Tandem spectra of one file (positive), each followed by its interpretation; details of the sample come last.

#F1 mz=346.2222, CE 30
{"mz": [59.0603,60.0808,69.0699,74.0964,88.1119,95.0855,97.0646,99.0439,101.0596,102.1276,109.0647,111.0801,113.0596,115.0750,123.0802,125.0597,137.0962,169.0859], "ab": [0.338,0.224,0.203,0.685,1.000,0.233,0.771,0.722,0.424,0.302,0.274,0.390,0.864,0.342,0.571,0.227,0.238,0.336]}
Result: Tentative composition C17H32NO6+. This scan alone may not settle the call. Confidence 0.88. RT 27.6 min.
Fragment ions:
169.0859 C9H13O3+
137.0962 C9H13O+
125.0597 C7H9O2+
123.0802 C8H11O+
115.0750 C6H11O2+
113.0596 C6H9O2+
111.0801 C7H11O+
109.0647 C7H9O+
102.1276 C6H16N+
101.0596 C5H9O2+
99.0439 C5H7O2+
97.0646 C6H9O+
95.0855 C7H11+
88.1119 C5H14N+
74.0964 C4H12N+
69.0699 C5H9+
60.0808 C3H10N+

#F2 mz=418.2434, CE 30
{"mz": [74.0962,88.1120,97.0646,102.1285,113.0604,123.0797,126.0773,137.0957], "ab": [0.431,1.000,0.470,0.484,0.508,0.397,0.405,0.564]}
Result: Tentative composition C20H36NO8+. Another ion of the same compound would help confirm this. Confidence 0.66. The spectrum may be mixed. RT 27.6 min.
Fragment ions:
137.0957 C9H13O+
123.0797 C8H11O+
113.0604 C6H9O2+
102.1285 C6H16N+
97.0646 C6H9O+
88.1120 C5H14N+
74.0962 C4H12N+

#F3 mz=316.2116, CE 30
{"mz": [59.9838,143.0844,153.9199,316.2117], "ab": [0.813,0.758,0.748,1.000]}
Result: Composition C16H30NO5+; not identified further. This scan alone may not settle the call. Confidence 0.93. The spectrum may be mixed. RT 27.6 min.
Fragment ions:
316.2117 C16H30NO5+ precursor
143.0844 C11H11+

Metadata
Sample origin: Caenorhabditis elegans
Instrument: Thermo Orbitrap ID-X Tribrid
Genotype: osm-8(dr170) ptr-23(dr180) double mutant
Material: whole worms (day 1 adults)
Medium: NGM plates with OP50, 51 mM NaCl
Method: positive mode lipidomics, C18
Time: day 1 adult
This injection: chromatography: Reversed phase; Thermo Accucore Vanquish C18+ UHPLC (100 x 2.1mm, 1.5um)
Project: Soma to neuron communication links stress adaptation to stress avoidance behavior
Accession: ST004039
